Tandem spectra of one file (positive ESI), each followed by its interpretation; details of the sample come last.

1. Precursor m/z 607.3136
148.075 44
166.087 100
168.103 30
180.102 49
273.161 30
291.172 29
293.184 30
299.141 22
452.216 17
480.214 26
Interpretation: Tentative composition C33H43N4O7+. Class: Tetrapyrroles and derivatives. It comes off at 282 s.

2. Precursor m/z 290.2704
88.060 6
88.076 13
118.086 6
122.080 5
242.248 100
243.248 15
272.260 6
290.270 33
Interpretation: Likely formula C16H35NO3 ([M+H]+, ion C16H36NO3+). It comes off at 322 s.
Ranked candidates for C16H35NO3 [M+H]+: N,N-bis(2-hydroxyethyl)dodecan-1-amine oxide, CCCCCCCCCCCC[N+]([O-])(CCO)CCO (0.46) | other (0.54)

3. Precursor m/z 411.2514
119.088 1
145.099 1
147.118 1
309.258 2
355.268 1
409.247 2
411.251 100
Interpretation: Tentative composition C24H36NaO4+. It comes off at 342 s.

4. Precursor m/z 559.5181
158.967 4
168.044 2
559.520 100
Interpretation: Composition C34H68N2NaO2+; not identified further. This ion alone may not settle the call. It comes off at 678 s.

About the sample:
Source: Homo sapiens
Acquired on: impact
This injection: material: feces; clinical group: ulcerative colitis; treatment: surgery (ileocolonic resection or colectomy)
Project: SEED Grants - IBD Fecal
Accession: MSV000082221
